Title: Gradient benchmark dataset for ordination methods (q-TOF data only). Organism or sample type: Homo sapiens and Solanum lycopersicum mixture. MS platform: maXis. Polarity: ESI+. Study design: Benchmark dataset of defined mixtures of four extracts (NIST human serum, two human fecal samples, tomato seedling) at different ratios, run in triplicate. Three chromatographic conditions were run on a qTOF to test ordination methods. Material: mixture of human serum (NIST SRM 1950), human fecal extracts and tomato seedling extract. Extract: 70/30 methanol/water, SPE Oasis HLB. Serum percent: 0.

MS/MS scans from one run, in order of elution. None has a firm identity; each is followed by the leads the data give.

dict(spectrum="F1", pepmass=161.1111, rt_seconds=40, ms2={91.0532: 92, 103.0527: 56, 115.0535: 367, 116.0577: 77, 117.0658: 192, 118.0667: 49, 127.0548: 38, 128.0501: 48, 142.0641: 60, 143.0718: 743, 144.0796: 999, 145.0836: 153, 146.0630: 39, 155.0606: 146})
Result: Ion formula probably C7H17N2S+. This ion alone may not settle the call. Some main peaks are unassigned, so the spectrum may be mixed.

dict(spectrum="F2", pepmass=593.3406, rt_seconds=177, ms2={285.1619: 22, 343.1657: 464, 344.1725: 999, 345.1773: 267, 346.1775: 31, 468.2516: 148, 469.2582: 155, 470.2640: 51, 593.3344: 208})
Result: Likely formula C33H44N4O6 ([M+H]+, ion C33H45N4O6+). Class: Tetrapyrroles and derivatives. (p = 0.73).
Peaks:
469.2582 C28H37O6+ loss of C5H8N4
593.3344 C33H45N4O6+ (precursor)
Candidates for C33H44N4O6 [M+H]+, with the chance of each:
CCC1=C(C)C(Cc2[nH]c(C=C3N=C(CC4NC(=O)C(C)C4CC)C(C)=C3CCC(=O)O)c(CCC(=O)O)c2C)NC1=O (in silico) (16%)
other (84%)

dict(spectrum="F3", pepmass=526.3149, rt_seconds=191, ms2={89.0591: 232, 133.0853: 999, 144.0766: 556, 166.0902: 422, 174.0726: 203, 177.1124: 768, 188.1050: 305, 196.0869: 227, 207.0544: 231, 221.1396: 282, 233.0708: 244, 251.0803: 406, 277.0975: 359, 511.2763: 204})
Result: Likely formula C29H45NO6 ([M+Na]+, ion C29H45NNaO6+). Class: Steroids and steroid derivatives. This ion alone may not settle the call. (p = 0.82).
Peaks:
144.0766 C8H11NNa+
174.0726 C5H13NNaO4+

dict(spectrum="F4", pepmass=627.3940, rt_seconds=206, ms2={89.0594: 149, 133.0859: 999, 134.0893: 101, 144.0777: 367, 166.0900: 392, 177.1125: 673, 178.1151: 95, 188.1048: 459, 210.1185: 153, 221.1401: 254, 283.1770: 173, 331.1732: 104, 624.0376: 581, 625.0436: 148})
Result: Ion formula probably C30H59O13+. This scan alone may not settle the call. (p = 0.72).
Peaks:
89.0594 C4H9O2+
133.0859 C6H13O3+
177.1125 C8H17O4+
221.1401 C10H21O5+
283.1770 C12H27O7+
331.1732 C16H27O7+
Candidates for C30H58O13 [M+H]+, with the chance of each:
C1CCC(OCCOCCOCCOCCOCCOCCOCCOCCOCCOCCOC2CCCCO2)OC1 (28%)
other (72%)

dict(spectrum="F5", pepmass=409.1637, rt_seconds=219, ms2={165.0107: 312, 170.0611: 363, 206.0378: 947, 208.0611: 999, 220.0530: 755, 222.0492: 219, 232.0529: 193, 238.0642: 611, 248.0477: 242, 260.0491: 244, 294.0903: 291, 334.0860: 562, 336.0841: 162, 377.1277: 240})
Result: Likely metal adduct ion. (p = 0.66)

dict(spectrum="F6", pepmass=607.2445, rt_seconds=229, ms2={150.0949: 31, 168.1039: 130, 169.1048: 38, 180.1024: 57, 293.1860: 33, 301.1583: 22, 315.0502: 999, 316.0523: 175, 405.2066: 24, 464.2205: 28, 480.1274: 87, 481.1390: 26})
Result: Ion formula probably C36H35N2O7+. This ion alone may not settle the call. (p = 0.61).
Peaks:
180.1024 C10H14NO2+
315.0502 C16H11O7+

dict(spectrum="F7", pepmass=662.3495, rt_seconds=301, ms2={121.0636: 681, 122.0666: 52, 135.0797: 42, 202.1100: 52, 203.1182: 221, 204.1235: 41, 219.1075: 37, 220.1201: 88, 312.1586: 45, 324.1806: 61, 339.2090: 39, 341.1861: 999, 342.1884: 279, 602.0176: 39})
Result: Ion formula probably C41H48N3O5+. (p = 0.80).
Peaks:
121.0636 C8H9O+
135.0797 C9H11O+
203.1182 C12H15N2O+
324.1806 C17H26NO5+

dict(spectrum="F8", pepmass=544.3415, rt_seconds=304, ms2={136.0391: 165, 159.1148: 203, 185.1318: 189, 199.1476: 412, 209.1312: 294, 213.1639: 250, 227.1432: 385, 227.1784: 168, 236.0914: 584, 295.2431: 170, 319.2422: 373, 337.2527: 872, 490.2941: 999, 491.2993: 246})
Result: Tentatively the lipid LPC 20:4 (C28H50NO7P, [M+H]+). This scan alone may not settle the call. (p = 0.56).
Peaks:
136.0391 C7H6NO2+
185.1318 C14H17+
199.1476 C15H19+
213.1639 C16H21+
227.1784 C17H23+
236.0914 C12H14NO4+
295.2431 C22H31+
490.2941 C24H45NO7P+ loss of C4H6

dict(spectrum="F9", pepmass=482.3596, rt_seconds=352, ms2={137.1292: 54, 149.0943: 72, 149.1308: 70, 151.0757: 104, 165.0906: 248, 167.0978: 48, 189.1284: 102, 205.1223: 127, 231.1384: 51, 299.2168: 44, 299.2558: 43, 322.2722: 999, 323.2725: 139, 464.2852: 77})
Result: Composition C24H53NO6P+; not identified further. This scan alone may not settle the call.

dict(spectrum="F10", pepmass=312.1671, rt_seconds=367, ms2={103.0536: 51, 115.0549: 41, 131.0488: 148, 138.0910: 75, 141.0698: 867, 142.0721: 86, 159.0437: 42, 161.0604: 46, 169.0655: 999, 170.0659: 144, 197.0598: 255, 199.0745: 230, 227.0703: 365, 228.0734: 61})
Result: Ion formula probably C16H26NO3S+. (p = 0.63).
Peaks:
103.0536 C8H7+
115.0549 C9H7+ loss of C7H19NO3S
131.0488 C9H7O+ loss of C7H19NO2S
138.0910 C8H12NO+ loss of C8H14O2S
141.0698 C11H9+ loss of C5H17NO3S
159.0437 C10H7O2+ loss of C6H19NOS
161.0604 C10H9O2+ loss of C6H17NOS
169.0655 C12H9O+ loss of C4H17NO2S

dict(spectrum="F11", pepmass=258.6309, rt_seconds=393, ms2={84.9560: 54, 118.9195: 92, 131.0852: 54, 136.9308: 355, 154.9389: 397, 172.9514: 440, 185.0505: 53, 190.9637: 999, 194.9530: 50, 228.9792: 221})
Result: Likely inorganic or metal-containing ion. (p = 0.80)

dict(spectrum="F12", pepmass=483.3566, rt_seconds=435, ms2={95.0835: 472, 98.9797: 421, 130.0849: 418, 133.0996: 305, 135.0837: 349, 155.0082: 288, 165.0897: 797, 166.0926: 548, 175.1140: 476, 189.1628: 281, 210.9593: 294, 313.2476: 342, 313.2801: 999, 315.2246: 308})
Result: Ion formula probably C23H52N2O6P+. This ion alone may not settle the call.

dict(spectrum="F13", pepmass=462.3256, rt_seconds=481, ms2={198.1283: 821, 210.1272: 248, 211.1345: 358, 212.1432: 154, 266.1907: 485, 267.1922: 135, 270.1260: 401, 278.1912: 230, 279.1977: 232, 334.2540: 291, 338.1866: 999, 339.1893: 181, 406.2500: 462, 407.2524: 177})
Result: Ion formula probably C27H44NO5+. This scan alone may not settle the call. Some main peaks are unassigned, so the spectrum may be mixed.

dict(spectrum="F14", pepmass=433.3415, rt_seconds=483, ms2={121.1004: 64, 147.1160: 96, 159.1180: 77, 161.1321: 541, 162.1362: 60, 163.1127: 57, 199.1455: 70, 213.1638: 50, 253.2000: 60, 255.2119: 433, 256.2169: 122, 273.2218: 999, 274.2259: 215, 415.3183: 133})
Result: Ion formula probably C29H46NaO+. This ion alone may not settle the call. (p = 0.50).
Peaks:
159.1180 C12H15+
161.1321 C12H17+
163.1127 C11H15O+
255.2119 C19H27+ loss of C10H19NaO

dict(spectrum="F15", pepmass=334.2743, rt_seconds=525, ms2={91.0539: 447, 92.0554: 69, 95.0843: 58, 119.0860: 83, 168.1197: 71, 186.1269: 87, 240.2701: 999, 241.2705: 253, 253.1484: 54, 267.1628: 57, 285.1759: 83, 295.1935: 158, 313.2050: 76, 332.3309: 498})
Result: Ion formula probably C21H36NO2+.

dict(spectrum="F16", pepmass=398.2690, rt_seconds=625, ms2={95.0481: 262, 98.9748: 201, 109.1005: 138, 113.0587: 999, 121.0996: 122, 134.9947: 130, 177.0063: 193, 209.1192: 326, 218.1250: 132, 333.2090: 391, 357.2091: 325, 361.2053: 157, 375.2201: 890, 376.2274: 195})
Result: Ion formula probably C23H37NNaO3+. This ion alone may not settle the call. (p = 0.77)

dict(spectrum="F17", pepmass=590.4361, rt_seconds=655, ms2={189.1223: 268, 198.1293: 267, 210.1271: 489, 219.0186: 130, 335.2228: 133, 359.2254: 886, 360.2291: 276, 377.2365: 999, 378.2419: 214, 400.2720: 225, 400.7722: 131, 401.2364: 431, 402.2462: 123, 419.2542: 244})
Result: Ion formula probably C33H61NNaO6+. This ion alone may not settle the call.

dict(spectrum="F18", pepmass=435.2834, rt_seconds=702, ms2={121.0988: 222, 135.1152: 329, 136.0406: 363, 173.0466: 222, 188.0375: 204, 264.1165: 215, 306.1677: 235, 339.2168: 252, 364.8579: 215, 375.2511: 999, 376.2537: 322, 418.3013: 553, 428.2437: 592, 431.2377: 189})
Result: Ion formula probably C27H40NaO3+. This ion alone may not settle the call.

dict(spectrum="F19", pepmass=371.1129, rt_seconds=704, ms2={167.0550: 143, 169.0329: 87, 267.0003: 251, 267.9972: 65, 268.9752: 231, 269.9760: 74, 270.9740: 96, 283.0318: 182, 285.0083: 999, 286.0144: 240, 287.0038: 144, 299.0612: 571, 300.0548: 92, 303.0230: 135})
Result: Likely siloxane background ion. (p = 0.95)

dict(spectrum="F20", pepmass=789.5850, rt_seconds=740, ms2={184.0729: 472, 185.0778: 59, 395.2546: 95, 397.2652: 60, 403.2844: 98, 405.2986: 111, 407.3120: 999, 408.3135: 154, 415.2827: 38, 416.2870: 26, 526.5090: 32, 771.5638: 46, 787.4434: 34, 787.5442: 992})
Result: Ion formula probably C46H82N2O6P+.

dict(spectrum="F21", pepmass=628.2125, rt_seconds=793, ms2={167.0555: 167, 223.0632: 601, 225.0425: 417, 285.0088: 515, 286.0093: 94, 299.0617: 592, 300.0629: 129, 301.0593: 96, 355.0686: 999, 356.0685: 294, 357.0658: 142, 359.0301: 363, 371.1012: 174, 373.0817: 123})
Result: Likely siloxane background ion. (p = 0.95)

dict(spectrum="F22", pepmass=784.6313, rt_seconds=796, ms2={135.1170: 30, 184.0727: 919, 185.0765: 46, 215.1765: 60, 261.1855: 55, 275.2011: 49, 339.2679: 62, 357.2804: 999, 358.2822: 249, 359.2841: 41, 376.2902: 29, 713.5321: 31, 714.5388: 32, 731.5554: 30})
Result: Ion formula probably C45H87NO7P+. (p = 0.65).
Peaks:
184.0727 C5H15NO4P+
261.1855 C17H25O2+
275.2011 C18H27O2+
357.2804 C24H37O2+

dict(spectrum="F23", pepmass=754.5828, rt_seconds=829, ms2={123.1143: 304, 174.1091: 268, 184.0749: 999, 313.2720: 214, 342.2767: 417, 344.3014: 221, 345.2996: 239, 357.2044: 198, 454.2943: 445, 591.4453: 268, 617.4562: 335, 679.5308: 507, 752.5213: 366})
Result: Ion formula probably C43H81NO7P+.
Peaks:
313.2720 C19H37O3+
342.2767 C23H36NO+
345.2996 C20H41O4+
454.2943 C21H45NO7P+
617.4562 C34H66O7P+ loss of C9H15N

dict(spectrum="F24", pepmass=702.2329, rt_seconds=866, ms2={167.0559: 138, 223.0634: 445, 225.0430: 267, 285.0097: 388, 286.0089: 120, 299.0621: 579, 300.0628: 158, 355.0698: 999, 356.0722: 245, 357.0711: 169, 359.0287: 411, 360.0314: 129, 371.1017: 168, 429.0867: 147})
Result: Likely siloxane background ion. (p = 0.95)

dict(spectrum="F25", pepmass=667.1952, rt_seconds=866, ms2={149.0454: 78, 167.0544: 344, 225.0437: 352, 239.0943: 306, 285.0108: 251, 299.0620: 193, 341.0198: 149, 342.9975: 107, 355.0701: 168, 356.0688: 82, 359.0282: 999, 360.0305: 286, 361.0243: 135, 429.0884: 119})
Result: Likely siloxane background ion. (p = 0.95)

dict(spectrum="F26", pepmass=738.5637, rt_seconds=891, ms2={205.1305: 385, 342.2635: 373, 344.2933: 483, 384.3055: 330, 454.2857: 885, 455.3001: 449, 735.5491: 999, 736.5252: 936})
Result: Ion formula probably C44H77NNaO6+. This ion alone may not settle the call.

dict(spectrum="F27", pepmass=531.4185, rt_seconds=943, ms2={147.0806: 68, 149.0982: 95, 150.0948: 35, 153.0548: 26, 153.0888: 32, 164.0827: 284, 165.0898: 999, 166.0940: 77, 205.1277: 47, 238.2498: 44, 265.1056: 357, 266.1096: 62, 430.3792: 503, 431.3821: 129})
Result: Ion formula probably C32H60KO3+. This ion alone may not settle the call.

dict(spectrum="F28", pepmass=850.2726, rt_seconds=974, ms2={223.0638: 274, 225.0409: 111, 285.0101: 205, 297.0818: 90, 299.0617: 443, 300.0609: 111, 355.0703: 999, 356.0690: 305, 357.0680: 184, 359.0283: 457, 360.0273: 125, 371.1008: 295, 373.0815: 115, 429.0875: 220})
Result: Likely siloxane background ion. (p = 0.95)

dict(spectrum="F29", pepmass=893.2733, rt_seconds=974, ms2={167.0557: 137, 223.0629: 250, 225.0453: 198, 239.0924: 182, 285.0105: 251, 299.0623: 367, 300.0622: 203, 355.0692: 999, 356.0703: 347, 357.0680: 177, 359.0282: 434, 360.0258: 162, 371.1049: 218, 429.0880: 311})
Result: Likely siloxane background ion. (p = 0.95)
